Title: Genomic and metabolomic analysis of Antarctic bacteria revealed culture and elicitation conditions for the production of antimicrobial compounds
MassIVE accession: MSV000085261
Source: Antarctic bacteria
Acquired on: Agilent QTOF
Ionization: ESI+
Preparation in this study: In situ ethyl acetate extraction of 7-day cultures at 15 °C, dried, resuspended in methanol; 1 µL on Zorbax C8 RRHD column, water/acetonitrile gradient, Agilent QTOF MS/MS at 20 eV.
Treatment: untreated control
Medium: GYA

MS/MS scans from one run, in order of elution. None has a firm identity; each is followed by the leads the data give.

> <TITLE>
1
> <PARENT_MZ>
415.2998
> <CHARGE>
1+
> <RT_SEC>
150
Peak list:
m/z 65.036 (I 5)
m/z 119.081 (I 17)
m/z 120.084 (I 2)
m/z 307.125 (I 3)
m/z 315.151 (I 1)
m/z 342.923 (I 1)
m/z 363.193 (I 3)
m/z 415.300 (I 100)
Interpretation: Ion formula C21H44NaO6+; adduct and structure open. Another ion of the same compound would help confirm this.

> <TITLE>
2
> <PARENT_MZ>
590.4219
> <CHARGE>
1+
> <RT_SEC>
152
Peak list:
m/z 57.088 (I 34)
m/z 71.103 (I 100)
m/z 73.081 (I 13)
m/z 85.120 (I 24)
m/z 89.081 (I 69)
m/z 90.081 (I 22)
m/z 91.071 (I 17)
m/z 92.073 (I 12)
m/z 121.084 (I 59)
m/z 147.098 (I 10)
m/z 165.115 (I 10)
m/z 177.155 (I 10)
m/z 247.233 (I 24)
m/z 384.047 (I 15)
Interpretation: Tentative composition C31H60NO9+. A better scan would help confirm this. Much of the strong signal is not assigned to this ion.

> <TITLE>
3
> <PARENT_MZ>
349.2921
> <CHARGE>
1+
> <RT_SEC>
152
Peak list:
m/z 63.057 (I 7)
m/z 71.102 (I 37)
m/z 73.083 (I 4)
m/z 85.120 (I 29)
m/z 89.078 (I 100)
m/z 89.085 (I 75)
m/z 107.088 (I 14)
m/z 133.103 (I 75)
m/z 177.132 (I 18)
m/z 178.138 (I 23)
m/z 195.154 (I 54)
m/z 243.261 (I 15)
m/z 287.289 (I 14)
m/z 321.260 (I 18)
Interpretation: Ion formula C19H41O5+; adduct and structure open. A better scan would help confirm this. Much of the strong signal is not assigned to this ion.

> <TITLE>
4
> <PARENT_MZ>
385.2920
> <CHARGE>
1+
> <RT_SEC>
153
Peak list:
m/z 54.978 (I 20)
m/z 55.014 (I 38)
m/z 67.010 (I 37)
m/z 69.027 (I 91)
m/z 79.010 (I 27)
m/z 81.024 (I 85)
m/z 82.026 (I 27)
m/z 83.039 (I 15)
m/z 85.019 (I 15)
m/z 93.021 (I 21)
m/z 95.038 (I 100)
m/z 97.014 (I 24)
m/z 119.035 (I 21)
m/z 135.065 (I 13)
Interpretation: Tentative composition C20H42NaO5+. Another ion of the same compound would help confirm this. Much of the strong signal is not assigned to this ion.

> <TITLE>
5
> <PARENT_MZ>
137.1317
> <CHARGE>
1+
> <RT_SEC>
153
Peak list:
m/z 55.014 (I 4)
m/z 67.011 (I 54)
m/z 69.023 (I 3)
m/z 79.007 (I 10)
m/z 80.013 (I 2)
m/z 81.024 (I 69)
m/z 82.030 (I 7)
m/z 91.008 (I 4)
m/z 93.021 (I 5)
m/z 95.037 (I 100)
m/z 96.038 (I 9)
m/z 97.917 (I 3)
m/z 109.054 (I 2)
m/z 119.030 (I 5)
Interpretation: Ion formula C10H17+; adduct and structure open. A better scan would help confirm this. Much of the strong signal is not assigned to this ion.

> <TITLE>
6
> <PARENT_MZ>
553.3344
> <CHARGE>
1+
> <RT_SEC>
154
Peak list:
m/z 169.046 (I 17) = C6H10NaO4+
m/z 187.057 (I 18) = C6H12NaO5+
m/z 193.117 (I 3)
m/z 237.146 (I 100)
m/z 238.149 (I 10)
m/z 239.161 (I 25) = C12H24NaO3+
m/z 383.200 (I 19) = C18H32NaO7+
m/z 384.202 (I 5)
m/z 385.214 (I 5)
m/z 386.218 (I 4)
m/z 407.277 (I 33)
m/z 408.281 (I 10)
m/z 409.290 (I 9)
m/z 553.332 (I 12) = C28H50NaO9+ (precursor)
Interpretation: Likely formula C28H50O9 ([M+Na]+, ion C28H50NaO9+). Class: Fatty Acyls. (p = 0.96).
Ranked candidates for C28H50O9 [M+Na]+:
- CCCCCCC=CCC(CC(=O)OC(CCCCCCC)CC(=O)O)OC1OC(C)C(O)C(O)C1O, p=0.30
- CCCCC=CCC(CC(=O)OC(CCCCCCCCC)CC(=O)O)OC1OC(C)C(O)C(O)C1O, p=0.06
- other, p=0.64

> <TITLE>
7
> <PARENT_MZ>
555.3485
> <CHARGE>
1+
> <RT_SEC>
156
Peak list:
m/z 71.047 (I 3)
m/z 169.046 (I 24) = C6H10NaO4+
m/z 170.046 (I 3)
m/z 187.058 (I 17) = C6H12NaO5+
m/z 239.162 (I 100)
m/z 240.164 (I 21)
m/z 241.165 (I 2)
m/z 385.220 (I 35)
m/z 386.222 (I 9)
m/z 409.293 (I 64)
m/z 410.296 (I 16)
m/z 555.354 (I 16) = C28H52NaO9+ (precursor)
Interpretation: Tentatively CCCCCCCCCC(CC(=O)OC(CCCCCCC)CC(=O)O)OC1OC(C)C(O)C(O)C1O or a related isomer (C28H52O9, [M+Na]+). (p = 0.52).
Ranked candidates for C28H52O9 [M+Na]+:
- CCCCCCCCCC(CC(=O)OC(CCCCCCC)CC(=O)O)OC1OC(C)C(O)C(O)C1O, p=0.40
- CCCCCCCCCC(CC(=O)O)OC(=O)CC(CCCCCCC)OC1OC(C)C(O)C(O)C1O, p=0.10
- other, p=0.50

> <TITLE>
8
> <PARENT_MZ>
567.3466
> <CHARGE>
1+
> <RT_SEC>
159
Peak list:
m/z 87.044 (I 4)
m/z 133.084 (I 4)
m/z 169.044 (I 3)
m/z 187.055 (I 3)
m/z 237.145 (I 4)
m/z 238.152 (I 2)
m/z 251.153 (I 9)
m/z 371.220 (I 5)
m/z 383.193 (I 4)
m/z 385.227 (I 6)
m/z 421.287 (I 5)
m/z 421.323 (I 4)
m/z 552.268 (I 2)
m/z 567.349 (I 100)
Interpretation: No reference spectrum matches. No confident formula. Mass differences fit C6H10O4 to 421.287. Low-mass fragments fit 87.044 C4H7O2+.

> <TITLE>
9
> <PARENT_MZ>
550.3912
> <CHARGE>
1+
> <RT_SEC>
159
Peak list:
m/z 71.048 (I 10) = C4H7O+
m/z 111.043 (I 10) = C6H7O2+
m/z 129.052 (I 12)
m/z 164.086 (I 11)
m/z 171.136 (I 59)
m/z 189.148 (I 37) = C10H21O3+
m/z 199.168 (I 26) = C12H23O2+
m/z 200.172 (I 9)
m/z 217.174 (I 9)
m/z 351.294 (I 10)
m/z 369.313 (I 8) = C26H41O+
m/z 383.198 (I 8)
m/z 387.309 (I 100) = C22H43O5+
m/z 388.310 (I 30)
Interpretation: Tentative composition C28H56NO9+. (p = 0.59).
Ranked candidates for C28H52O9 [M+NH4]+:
- CCCCCCCCCC(CC(=O)O)OC(=O)CC(CCCCCCC)OC1OC(C)C(O)C(O)C1O, p=0.15
- CCCCCCCCCC(CC(=O)OC(CCCCCCC)CC(=O)O)OC1OC(C)C(O)C(O)C1O, p=0.09
- other, p=0.76

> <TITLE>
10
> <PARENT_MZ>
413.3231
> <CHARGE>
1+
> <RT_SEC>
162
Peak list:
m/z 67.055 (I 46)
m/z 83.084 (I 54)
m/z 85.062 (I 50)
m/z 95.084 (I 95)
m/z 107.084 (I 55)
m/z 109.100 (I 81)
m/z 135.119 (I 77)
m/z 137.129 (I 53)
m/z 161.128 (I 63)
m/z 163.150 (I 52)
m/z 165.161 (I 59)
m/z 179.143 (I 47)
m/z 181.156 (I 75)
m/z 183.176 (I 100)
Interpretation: Tentative composition C24H45O5+. A better scan would help confirm this.

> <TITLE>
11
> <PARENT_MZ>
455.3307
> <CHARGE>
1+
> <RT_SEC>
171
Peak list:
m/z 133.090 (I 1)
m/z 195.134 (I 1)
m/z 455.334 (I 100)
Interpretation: Tentative composition C24H48NaO6+. A better scan would help confirm this.

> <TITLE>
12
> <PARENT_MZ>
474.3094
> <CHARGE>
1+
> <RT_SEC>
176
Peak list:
m/z 250.066 (I 4)
m/z 291.248 (I 1)
m/z 306.118 (I 1)
m/z 306.137 (I 2)
m/z 307.130 (I 1)
m/z 308.121 (I 1)
m/z 362.185 (I 17) = C20H29NO3P+
m/z 363.193 (I 4)
m/z 363.703 (I 1)
m/z 418.251 (I 30) = C24H37NO3P+ loss of C4H8
m/z 419.254 (I 9)
m/z 420.263 (I 1)
m/z 421.261 (I 1)
m/z 474.314 (I 100) = C28H45NO3P+ (precursor)
Interpretation: Tentative composition C28H45NO3P+. (p = 0.53).
Ranked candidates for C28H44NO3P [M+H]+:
- CC(C)(C)c1ccc(OP(N)(=O)Oc2ccc(C(C)(C)C)cc2C(C)(C)C)c(C(C)(C)C)c1 (in silico), p=0.13
- other, p=0.87

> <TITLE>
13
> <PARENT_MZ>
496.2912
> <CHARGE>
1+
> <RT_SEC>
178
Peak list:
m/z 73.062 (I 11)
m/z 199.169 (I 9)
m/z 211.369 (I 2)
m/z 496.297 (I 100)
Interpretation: Tentative composition C28H44NNaO3P+. Another ion of the same compound would help confirm this.

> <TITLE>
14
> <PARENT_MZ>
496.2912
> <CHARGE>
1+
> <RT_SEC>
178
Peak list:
m/z 111.117 (I 14) = C8H15+
m/z 225.186 (I 6)
m/z 319.310 (I 5)
m/z 496.295 (I 100) = C28H44NNaO3P+ (precursor)
Interpretation: Likely formula C28H44NO3P ([M+Na]+, ion C28H44NNaO3P+). Another ion of the same compound would help confirm this. (p = 0.70)

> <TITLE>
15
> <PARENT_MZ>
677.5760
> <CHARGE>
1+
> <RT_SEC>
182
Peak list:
m/z 59.060 (I 3) = C2H7N2+
m/z 70.065 (I 4) = C4H8N+
m/z 115.086 (I 4) = C5H11N2O+
m/z 116.069 (I 2) = C5H10NO2+
m/z 116.090 (I 2)
m/z 377.313 (I 6)
m/z 379.327 (I 2)
m/z 395.313 (I 2) = C24H43O4+
m/z 395.340 (I 2)
m/z 397.330 (I 2) = C24H45O4+
m/z 659.577 (I 3)
m/z 660.582 (I 2)
m/z 675.964 (I 1)
m/z 677.581 (I 100) = C41H77N2O5+ (precursor)
Interpretation: Tentatively CCCCCCCCC=CCCCCCCCC(=O)OC(C=CCCCCCCCC)CCCCCCC(=O)NC(CCCN)C(=O)O or a related isomer (C41H76N2O5, [M+H]+). A better scan would help confirm this. (p = 0.51).
Ranked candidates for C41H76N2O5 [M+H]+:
- CCCCCCCCC=CCCCCCCCC(=O)OC(C=CCCCCCCCC)CCCCCCC(=O)NC(CCCN)C(=O)O, p=0.27
- other, p=0.73

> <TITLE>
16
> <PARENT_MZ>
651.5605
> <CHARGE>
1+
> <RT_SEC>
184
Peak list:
m/z 59.060 (I 10) = C2H7N2+
m/z 70.064 (I 12) = C4H8N+
m/z 115.086 (I 31) = C5H11N2O+
m/z 116.088 (I 11)
m/z 263.231 (I 7) = C13H31N2O3+
m/z 333.289 (I 8) = C21H37N2O+
m/z 351.301 (I 10)
m/z 352.299 (I 12) = C25H38N+
m/z 369.308 (I 13) = C21H41N2O3+
m/z 370.303 (I 7)
m/z 377.305 (I 12) = C24H41O3+
m/z 395.321 (I 15)
m/z 633.549 (I 8) = C39H73N2O4+ loss of H2O
m/z 651.564 (I 100) = C39H75N2O5+ (precursor)
Interpretation: Likely formula C39H74N2O5 ([M+H]+, ion C39H75N2O5+). A better scan would help confirm this. (p = 0.78).
Ranked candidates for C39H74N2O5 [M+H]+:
- CCCCCCCCC=CCCCCCCCC(=O)OC(CCCCCCCC)CCCCCCC(=O)NC(CCCN)C(=O)O, p=0.12
- CCCCCCCCC=CCCCCCCCC(=O)OC(CCCCCCCCCCCCC)CC(=O)NC(CCCN)C(=O)O (in silico), p=0.11
- other, p=0.77

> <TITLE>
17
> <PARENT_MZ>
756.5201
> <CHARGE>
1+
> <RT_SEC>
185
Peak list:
m/z 125.097 (I 13) = C8H13O+
m/z 129.088 (I 12)
m/z 267.299 (I 15)
m/z 349.231 (I 10)
m/z 407.274 (I 17)
m/z 447.304 (I 12) = C27H44O3P+
m/z 671.440 (I 26) = C40H64O6P+ loss of CH11NO3
m/z 671.468 (I 13) = C37H68O8P+ loss of C4H7NO
m/z 673.450 (I 15)
m/z 689.456 (I 19) = C40H66O7P+ loss of CH9NO2
m/z 690.490 (I 17)
m/z 707.503 (I 10)
m/z 708.495 (I 12) = C40H71NO7P+ loss of CH4O2
m/z 756.521 (I 100) = C41H75NO9P+ (precursor)
Interpretation: Tentative composition C41H75NO9P+. A better scan would help confirm this. (p = 0.68)

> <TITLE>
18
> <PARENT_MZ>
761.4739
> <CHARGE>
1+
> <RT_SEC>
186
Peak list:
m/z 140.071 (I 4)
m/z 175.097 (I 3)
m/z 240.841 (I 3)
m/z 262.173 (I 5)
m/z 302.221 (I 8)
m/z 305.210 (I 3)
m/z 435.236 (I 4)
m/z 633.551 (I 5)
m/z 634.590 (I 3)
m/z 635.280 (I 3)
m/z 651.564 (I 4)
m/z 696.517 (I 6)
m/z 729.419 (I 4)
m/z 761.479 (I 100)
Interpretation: Tentative composition C41H70NaO11+. Another ion of the same compound would help confirm this.

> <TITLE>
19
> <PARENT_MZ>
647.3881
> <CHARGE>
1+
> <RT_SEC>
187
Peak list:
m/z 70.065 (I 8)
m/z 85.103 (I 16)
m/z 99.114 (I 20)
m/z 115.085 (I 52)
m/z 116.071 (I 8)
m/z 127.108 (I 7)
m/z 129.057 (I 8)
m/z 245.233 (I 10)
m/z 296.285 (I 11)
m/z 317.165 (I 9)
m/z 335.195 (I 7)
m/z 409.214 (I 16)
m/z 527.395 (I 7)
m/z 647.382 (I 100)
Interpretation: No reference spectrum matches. No confident formula. Low-mass fragments fit 116.071 C5H10NO2+, 115.085 C5H11N2O+, 70.065 C4H8N+.

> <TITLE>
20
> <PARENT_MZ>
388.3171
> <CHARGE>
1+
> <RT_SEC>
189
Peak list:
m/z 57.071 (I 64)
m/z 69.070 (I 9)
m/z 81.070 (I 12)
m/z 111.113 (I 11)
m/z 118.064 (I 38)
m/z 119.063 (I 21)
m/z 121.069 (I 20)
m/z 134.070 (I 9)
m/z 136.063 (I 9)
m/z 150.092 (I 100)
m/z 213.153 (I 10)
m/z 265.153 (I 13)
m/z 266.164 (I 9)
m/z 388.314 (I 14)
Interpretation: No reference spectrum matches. Ranked ion formulas (unconfirmed): C25H42NO2+ 0.45. Low-mass fragments fit 81.070 C6H9+, 69.070 C5H9+, 57.071 C4H9+.

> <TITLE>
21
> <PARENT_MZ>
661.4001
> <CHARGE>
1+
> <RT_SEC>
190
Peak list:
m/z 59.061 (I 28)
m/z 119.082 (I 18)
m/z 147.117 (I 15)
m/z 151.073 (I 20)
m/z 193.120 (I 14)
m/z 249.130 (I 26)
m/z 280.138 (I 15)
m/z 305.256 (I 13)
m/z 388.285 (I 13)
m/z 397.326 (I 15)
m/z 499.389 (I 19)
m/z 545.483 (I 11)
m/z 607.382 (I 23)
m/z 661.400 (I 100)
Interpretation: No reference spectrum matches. No confident formula. Low-mass fragments fit 147.117 C11H15+, 59.061 C2H7N2+.

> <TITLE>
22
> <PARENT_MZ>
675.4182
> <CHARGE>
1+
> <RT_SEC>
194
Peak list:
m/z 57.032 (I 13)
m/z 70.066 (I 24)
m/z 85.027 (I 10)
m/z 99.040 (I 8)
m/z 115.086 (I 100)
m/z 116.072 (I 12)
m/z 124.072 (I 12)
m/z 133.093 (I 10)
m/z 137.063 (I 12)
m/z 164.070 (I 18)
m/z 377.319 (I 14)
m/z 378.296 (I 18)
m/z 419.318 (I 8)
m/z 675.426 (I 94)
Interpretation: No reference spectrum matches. No confident formula. Low-mass fragments fit 116.072 C5H10NO2+, 115.086 C5H11N2O+, 70.066 C4H8N+, 57.032 C3H5O+.

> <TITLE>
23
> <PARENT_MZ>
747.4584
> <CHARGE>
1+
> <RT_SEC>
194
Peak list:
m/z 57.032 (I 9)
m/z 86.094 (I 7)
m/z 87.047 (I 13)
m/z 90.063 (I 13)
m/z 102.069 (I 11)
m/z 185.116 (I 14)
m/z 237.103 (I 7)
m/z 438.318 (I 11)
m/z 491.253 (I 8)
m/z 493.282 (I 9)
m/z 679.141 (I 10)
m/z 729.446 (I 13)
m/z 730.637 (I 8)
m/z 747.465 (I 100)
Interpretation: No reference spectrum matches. No confident formula. Mass differences fit H2O to 729.446. Low-mass fragments fit 57.032 C3H5O+.

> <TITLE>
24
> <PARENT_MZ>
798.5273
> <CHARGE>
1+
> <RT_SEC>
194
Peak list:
m/z 185.123 (I 18)
m/z 295.181 (I 8)
m/z 319.225 (I 10) = C20H31O3+
m/z 389.267 (I 8) = C24H37O4+
m/z 503.338 (I 11) = C30H47O6+
m/z 504.339 (I 10)
m/z 607.389 (I 9)
m/z 671.464 (I 26) = C37H67O10+
m/z 713.461 (I 13) = C42H65O9+ loss of CH11NO3
m/z 731.475 (I 33) = C42H67O10+ loss of CH9NO2
m/z 732.476 (I 24)
m/z 733.489 (I 11) = C42H69O10+ loss of CH7NO2
m/z 749.471 (I 9)
m/z 798.534 (I 100) = C43H76NO12+ (precursor)
Interpretation: Tentative composition C43H76NO12+. A better scan would help confirm this. (p = 0.81)

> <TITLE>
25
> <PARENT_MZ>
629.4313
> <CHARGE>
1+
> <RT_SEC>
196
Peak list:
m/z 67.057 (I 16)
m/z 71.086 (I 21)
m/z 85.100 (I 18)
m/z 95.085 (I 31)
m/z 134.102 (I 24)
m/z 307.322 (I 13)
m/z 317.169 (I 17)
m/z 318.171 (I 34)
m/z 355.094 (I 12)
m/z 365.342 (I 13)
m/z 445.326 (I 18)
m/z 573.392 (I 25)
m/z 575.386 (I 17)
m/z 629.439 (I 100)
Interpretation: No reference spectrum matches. No confident formula. Low-mass fragments fit 85.100 C6H13+, 71.086 C5H11+.

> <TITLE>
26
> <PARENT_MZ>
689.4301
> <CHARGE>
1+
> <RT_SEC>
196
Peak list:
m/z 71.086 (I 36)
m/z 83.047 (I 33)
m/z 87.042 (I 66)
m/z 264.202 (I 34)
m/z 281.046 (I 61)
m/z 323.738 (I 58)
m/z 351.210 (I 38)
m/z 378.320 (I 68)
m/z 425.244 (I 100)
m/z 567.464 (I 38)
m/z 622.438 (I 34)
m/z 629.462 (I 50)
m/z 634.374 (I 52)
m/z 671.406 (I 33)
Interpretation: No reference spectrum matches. No confident formula. Low-mass fragments fit 71.086 C5H11+.

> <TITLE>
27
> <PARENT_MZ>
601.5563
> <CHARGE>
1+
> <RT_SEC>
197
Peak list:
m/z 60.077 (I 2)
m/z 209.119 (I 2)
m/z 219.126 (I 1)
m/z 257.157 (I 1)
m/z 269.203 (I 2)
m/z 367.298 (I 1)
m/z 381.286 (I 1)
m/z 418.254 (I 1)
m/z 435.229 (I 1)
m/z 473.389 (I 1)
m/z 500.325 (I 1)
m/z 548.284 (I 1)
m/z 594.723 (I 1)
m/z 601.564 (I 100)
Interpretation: Tentative composition C37H74N2NaO2+. Another ion of the same compound would help confirm this.

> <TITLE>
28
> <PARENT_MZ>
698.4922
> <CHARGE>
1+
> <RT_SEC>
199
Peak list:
m/z 55.017 (I 10) = C3H3O+
m/z 109.027 (I 4)
m/z 119.085 (I 70) = C9H11+
m/z 129.051 (I 7)
m/z 385.348 (I 4)
m/z 447.314 (I 4)
m/z 547.392 (I 8) = C33H55O6+
m/z 548.402 (I 9)
m/z 561.382 (I 4)
m/z 681.474 (I 100) = C42H65O7+ loss of NH3
m/z 682.479 (I 44)
m/z 683.473 (I 22)
m/z 684.476 (I 7)
m/z 698.502 (I 19) = C42H68NO7+ (precursor)
Interpretation: Tentative composition C42H68NO7+. A better scan would help confirm this. (p = 0.70)

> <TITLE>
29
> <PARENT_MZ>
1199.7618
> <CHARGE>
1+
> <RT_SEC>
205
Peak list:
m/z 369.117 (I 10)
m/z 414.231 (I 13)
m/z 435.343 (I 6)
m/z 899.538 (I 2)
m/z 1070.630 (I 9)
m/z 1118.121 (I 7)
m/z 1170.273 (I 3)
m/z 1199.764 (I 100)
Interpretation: Tentatively Antioxidant 1010, CC(C)(C)c1cc(CCC(=O)OCC(COC(=O)CCc2cc(C(C)(C)C)c(O)c(C(C)(C)C)c2)(COC(=O)CCc2cc(C(C)(C)C)c(O)c(C(C)(C)C)c2)COC(=O)CCc2cc(C(C)(C)C)c(O)c(C(C)(C)C)c2)cc(C(C)(C)C)c1O (C73H108O12, [M+Na]+). A better scan would help confirm this. (p = 0.64).
Ranked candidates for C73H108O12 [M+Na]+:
- Antioxidant 1010, CC(C)(C)c1cc(CCC(=O)OCC(COC(=O)CCc2cc(C(C)(C)C)c(O)c(C(C)(C)C)c2)(COC(=O)CCc2cc(C(C)(C)C)c(O)c(C(C)(C)C)c2)COC(=O)CCc2cc(C(C)(C)C)c(O)c(C(C)(C)C)c2)cc(C(C)(C)C)c1O, p=0.64
- other, p=0.36
